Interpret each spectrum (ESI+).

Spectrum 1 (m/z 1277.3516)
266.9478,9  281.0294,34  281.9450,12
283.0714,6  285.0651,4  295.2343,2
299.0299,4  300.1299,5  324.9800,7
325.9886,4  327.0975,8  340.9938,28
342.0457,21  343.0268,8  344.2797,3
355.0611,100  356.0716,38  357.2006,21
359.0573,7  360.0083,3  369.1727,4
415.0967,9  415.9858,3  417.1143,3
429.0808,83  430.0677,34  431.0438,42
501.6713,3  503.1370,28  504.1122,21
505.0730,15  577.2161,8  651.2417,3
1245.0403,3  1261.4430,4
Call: Likely siloxane background ion. This scan alone may not settle the call. Estimated probability 0.93. Elutes at 26.0 min.

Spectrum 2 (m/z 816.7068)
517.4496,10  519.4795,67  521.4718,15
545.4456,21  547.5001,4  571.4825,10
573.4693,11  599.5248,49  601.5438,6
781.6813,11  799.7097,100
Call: Tentative composition C51H94NO6+. Elutes at 26.1 min.

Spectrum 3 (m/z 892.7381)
285.2623,3  311.3402,3  317.2574,2
337.3061,5  571.4965,45(C37H65NO3+•)  573.4943,62
575.5298,3  593.4971,5  595.4751,26
597.5371,32(C44H69+)  599.5022,17(C39H67O4+)  619.6431,2
621.4870,20(C41H65O4+)  623.5380,5(C42H71O3+)  857.6763,10
875.6944,100
Call: The ion is C57H98NO6+. Estimated probability 0.94. Elutes at 26.1 min.

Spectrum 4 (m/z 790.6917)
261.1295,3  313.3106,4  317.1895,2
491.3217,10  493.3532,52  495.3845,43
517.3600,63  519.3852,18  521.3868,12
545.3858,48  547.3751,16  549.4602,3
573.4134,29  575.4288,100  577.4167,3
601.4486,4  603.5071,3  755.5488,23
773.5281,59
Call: The ion is C49H92NO6+. This scan alone may not settle the call. Some main peaks are unassigned, so the spectrum may be mixed. Elutes at 26.1 min.

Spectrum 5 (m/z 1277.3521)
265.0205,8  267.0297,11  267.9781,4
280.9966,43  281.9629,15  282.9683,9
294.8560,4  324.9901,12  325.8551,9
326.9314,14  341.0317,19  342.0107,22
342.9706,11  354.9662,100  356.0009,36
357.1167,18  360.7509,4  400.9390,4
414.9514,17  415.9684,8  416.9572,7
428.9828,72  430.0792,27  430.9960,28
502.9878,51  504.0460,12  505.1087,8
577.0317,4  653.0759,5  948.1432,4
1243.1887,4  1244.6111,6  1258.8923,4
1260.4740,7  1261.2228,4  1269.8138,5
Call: Likely siloxane background ion. This scan alone may not settle the call. Estimated probability 0.93. Elutes at 26.2 min.

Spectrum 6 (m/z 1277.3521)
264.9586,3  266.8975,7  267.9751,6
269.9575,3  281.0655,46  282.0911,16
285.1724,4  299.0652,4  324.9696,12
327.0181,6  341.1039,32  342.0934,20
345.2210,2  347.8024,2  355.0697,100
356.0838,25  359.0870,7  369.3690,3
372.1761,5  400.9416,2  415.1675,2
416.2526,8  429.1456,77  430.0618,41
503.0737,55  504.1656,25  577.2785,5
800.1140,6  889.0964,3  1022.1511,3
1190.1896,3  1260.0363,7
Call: Likely siloxane background ion. This scan alone may not settle the call. Estimated probability 0.93. Elutes at 26.2 min.

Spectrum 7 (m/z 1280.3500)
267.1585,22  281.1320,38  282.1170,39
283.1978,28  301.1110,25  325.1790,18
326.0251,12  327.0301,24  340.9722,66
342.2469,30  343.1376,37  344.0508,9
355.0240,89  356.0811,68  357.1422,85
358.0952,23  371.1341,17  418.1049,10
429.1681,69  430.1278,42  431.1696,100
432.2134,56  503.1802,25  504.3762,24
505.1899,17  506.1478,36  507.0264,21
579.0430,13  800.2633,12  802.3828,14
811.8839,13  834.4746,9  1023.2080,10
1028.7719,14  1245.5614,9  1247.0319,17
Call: Likely siloxane background ion. This scan alone may not settle the call. Estimated probability 0.93. Elutes at 26.2 min.

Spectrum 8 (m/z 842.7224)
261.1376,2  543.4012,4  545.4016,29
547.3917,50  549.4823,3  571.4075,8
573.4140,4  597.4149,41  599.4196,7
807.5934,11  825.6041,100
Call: The ion is C53H96NO6+. This scan alone may not settle the call. Some main peaks are unassigned, so the spectrum may be mixed. Elutes at 26.3 min.

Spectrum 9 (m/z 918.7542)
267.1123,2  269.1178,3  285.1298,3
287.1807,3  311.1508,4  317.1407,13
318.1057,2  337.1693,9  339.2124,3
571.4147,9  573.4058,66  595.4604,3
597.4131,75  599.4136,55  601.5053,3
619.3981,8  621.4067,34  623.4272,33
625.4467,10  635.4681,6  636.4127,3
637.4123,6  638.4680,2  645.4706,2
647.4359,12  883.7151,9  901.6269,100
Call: Tentative composition C59H100NO6+. Elutes at 26.3 min.

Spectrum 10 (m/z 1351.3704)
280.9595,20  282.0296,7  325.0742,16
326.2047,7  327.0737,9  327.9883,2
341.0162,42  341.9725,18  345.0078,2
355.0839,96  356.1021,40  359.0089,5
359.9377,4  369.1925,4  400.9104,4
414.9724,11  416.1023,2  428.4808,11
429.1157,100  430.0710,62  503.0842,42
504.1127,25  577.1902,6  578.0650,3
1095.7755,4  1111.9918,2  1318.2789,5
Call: Likely siloxane background ion. This scan alone may not settle the call. Estimated probability 0.93. Elutes at 26.3 min.

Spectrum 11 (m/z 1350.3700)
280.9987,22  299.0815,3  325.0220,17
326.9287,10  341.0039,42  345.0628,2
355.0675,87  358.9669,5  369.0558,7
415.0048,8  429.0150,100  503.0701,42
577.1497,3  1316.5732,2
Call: Likely siloxane background ion. This scan alone may not settle the call. Estimated probability 0.93. Elutes at 26.3 min.

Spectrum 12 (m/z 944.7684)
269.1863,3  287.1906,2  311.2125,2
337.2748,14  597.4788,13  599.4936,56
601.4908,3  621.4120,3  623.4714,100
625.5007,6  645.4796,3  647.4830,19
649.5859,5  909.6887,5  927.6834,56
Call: Tentative composition C61H102NO6+. Elutes at 26.4 min.

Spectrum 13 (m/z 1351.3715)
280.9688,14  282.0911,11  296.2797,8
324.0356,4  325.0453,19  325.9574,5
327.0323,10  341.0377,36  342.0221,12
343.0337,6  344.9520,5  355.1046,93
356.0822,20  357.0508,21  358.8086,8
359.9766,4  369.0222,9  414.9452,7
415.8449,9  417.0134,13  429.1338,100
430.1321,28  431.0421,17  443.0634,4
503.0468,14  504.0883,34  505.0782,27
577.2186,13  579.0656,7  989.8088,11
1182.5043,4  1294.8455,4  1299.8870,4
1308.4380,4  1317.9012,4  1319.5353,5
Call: Likely siloxane background ion. This scan alone may not settle the call. Estimated probability 0.93. Elutes at 26.4 min.

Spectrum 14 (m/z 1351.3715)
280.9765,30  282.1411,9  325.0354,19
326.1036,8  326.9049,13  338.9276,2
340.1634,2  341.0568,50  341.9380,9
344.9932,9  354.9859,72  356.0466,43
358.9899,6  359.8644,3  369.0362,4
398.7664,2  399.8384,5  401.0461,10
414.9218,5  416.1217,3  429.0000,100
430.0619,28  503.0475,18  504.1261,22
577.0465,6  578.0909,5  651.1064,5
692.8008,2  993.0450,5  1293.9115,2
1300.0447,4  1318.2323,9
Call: Likely siloxane background ion. This scan alone may not settle the call. Estimated probability 0.93. Elutes at 26.5 min.

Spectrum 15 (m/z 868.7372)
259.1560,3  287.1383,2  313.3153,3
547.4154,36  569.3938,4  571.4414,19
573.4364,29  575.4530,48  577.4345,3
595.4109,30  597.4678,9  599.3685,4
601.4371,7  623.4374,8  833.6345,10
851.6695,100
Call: Tentative composition C55H98NO6+. Some main peaks are unassigned, so the spectrum may be mixed. Elutes at 26.5 min.

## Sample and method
Organism or sample type: Homo sapiens
Acquired on: LTQ Velos ETD
Method: LC-MS/MS lipidomics, positive mode
Clinical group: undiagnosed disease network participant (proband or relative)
Material: blood plasma
Title: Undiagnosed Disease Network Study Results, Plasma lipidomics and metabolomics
